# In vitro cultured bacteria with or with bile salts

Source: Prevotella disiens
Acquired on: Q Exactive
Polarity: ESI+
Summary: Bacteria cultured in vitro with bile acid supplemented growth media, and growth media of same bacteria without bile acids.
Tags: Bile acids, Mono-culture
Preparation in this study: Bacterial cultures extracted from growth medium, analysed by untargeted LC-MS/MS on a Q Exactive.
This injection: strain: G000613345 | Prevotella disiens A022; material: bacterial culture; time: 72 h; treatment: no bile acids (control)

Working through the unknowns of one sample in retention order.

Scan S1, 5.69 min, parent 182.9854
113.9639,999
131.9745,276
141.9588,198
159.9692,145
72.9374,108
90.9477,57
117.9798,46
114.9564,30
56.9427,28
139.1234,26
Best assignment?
Likely inorganic or metal-containing ion. Estimated probability 0.80.

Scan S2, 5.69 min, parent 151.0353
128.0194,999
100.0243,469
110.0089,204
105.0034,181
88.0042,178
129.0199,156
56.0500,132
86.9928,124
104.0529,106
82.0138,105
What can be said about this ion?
Likely magnesium adduct ion: MgC5H7N2O2+. Estimated probability 0.79.

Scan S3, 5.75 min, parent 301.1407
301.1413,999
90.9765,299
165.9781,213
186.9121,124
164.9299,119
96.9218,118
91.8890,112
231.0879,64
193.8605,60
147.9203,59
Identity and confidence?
The ion is C16H22NaO4+. Another ion of the same compound would help confirm this.

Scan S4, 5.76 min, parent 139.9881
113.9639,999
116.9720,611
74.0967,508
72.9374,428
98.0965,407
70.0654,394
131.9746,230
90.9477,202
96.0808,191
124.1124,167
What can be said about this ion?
No formula scored well. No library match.

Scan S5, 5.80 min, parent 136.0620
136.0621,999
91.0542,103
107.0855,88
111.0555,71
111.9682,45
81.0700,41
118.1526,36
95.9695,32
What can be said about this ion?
Best ion formula, uncertain: C5H6N5+. This scan alone may not settle the call.

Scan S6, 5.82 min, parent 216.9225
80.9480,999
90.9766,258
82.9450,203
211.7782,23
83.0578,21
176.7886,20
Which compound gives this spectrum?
Likely salt cluster ion: C2O2ClF3Na3+. Estimated probability 0.97.

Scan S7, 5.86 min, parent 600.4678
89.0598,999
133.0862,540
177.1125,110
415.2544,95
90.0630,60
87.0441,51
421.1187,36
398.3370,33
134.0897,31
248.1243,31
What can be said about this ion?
Likely Polidocanol, CCCCCCCCCCCCOCCOCCOCCOCCOCCOCCOCCOCCOCCO or a close isomer (C30H62O10, [M+NH4]+). Likely class: Organooxygen compounds. Estimated probability 0.84.
Structure candidates for C30H62O10 [M+NH4]+, most likely first: Polidocanol, CCCCCCCCCCCCOCCOCCOCCOCCOCCOCCOCCOCCOCCO 84%; other 16%
Annotated peaks: m/z 415.2544 C18H39O10+ (C12H27N lost); m/z 177.1125 C8H17O4+; m/z 133.0862 C6H13O3+; m/z 89.0598 C4H9O2+; m/z 87.0441 C4H7O2+

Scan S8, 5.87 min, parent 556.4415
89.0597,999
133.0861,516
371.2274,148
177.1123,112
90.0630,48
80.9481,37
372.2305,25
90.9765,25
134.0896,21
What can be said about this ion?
Likely Octaethylene glycol monododecyl ether, CCCCCCCCCCCCOCCOCCOCCOCCOCCOCCOCCOCCO or a close isomer (C28H58O9, [M+NH4]+). Likely class: Organooxygen compounds. Estimated probability 0.74.
Structure candidates for C28H58O9 [M+NH4]+, most likely first: Octaethylene glycol monododecyl ether, CCCCCCCCCCCCOCCOCCOCCOCCOCCOCCOCCOCCO 74%; other 26%
Annotated peaks: m/z 371.2274 C16H35O9+ (C12H27N lost); m/z 177.1123 C8H17O4+; m/z 133.0861 C6H13O3+; m/z 89.0597 C4H9O2+

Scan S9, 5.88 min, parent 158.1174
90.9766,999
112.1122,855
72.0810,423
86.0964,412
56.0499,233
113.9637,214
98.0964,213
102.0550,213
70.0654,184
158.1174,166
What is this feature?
C8H16NO2+; most likely C8H15NO2 as [M+H]+. No structure assigned. Likely class: Carboxylic acids and derivatives. Estimated probability 0.89.
Structure candidates for C8H15NO2 [M+H]+, most likely first: 2-(ethenylamino)-4-methylpentanoic acid, C=CNC(CC(C)C)C(=O)O 11%; 2-methyl-4-(2-methylpropyl)-1,3-oxazolidin-5-one, CC(C)CC1NC(C)OC1=O 11%; other 78%
Annotated peaks: m/z 158.1174 precursor; m/z 112.1122 C7H14N+ (CH2O2 lost); m/z 102.0550 C4H8NO2+ (C4H8 lost); m/z 98.0964 C6H12N+ (C2H4O2 lost); m/z 86.0964 C5H12N+ (C3H4O2 lost); m/z 72.0810 C4H10N+ (C4H6O2 lost); m/z 70.0654 C4H8N+ (C4H8O2 lost); m/z 56.0499 C3H6N+ (C5H10O2 lost)

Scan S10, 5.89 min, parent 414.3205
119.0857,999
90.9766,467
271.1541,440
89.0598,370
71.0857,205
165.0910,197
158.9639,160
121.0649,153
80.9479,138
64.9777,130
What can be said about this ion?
C23H44NO5+; most likely C23H40O5 as [M+NH4]+. No structure assigned. Estimated probability 0.78.
Structure candidates for C23H40O5 [M+NH4]+, most likely first: CCCCCCC(C)(C)c1ccc(OCCOCCOCCOCCO)cc1 13%; nonoxynol 4, CCCCCCCCCc1ccc(OCCOCCOCCOCCO)cc1 10%; other 77%
Annotated peaks: m/z 271.1541 C14H23O5+ (C9H21N lost); m/z 165.0910 C10H13O2+; m/z 121.0649 C8H9O+; m/z 119.0857 C9H11+; m/z 71.0857 C5H11+

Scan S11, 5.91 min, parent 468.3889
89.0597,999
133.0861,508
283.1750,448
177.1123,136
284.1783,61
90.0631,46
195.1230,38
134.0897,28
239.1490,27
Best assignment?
C24H54NO7+; most likely C24H50O7 as [M+NH4]+. No structure assigned. Likely class: Organooxygen compounds. Estimated probability 0.83.
Structure candidates for C24H50O7 [M+NH4]+, most likely first: Hexaethylene glycol monododecyl ether, CCCCCCCCCCCCOCCOCCOCCOCCOCCOCCO 38%; CCCCCCCCCCC(C)OCCOCCOCCOCCOCCOCCO (in silico) 5%; other 57%
Annotated peaks: m/z 283.1750 C12H27O7+ (C12H27N lost)

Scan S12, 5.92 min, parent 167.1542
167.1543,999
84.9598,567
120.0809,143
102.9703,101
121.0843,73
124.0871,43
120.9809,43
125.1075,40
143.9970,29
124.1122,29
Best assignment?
Best ion formula, uncertain: C10H19N2+. The call may need more than this one scan.

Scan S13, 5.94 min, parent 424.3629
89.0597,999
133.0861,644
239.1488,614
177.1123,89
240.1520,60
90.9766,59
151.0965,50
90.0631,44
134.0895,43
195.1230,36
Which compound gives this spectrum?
Likely Laureth-5, CCCCCCCCCCCCOCCOCCOCCOCCOCCO or a close isomer (C22H46O6, [M+NH4]+). Likely class: Organooxygen compounds. Estimated probability 0.78.
Structure candidates for C22H46O6 [M+NH4]+, most likely first: Laureth-5, CCCCCCCCCCCCOCCOCCOCCOCCOCCO 49%; CCCCCCCCCCC(C)OCCOCCOCCOCCOCCO 17%; CCCCCCCCCC(CC)OCCOCCOCCOCCOCCO 9%; CCCCCCCC(CCCC)OCCOCCOCCOCCOCCO 4%; other 21%
Annotated peaks: m/z 239.1488 C10H23O6+ (C12H27N lost); m/z 151.0965 C6H15O4+

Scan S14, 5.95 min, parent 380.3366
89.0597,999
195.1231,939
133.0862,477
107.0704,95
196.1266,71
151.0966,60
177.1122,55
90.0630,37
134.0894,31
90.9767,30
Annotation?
[M+NH4]+ of C20H42O5; a weak lead is 3,6,9,12-Tetraoxatetracosan-1-ol, CCCCCCCCCCCCOCCOCCOCCOCCO or something close to it. Likely class: Organooxygen compounds. Estimated probability 0.69.
Structure candidates for C20H42O5 [M+NH4]+, most likely first: 3,6,9,12-Tetraoxatetracosan-1-ol, CCCCCCCCCCCCOCCOCCOCCOCCO 69%; 2-[2-[2-(2-dodecan-2-yloxyethoxy)ethoxy]ethoxy]ethanol, CCCCCCCCCCC(C)OCCOCCOCCOCCO 9%; 2-[2-[2-(2-dodecan-3-yloxyethoxy)ethoxy]ethoxy]ethanol, CCCCCCCCCC(CC)OCCOCCOCCOCCO 6%; other 16%
Annotated peaks: m/z 195.1231 C8H19O5+ (C12H27N lost); m/z 151.0966 C6H15O4+; m/z 107.0704 C4H11O3+

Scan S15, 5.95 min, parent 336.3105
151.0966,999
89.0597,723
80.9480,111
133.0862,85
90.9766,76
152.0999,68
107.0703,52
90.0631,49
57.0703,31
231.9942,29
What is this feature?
Likely Triethylene Glycol Monododecyl Ether, CCCCCCCCCCCCOCCOCCOCCO or a close isomer (C18H38O4, [M+NH4]+). Likely class: Organooxygen compounds. Estimated probability 0.78.
Structure candidates for C18H38O4 [M+NH4]+, most likely first: Triethylene Glycol Monododecyl Ether, CCCCCCCCCCCCOCCOCCOCCO 78%; 2-[2-(2-dodecan-2-yloxyethoxy)ethoxy]ethanol, CCCCCCCCCCC(C)OCCOCCOCCO 5%; 2-[2-(2-dodecan-3-yloxyethoxy)ethoxy]ethanol, CCCCCCCCCC(CC)OCCOCCOCCO 4%; other 13%
Annotated peaks: m/z 151.0966 C6H15O4+ (C12H27N lost); m/z 107.0703 C4H11O3+
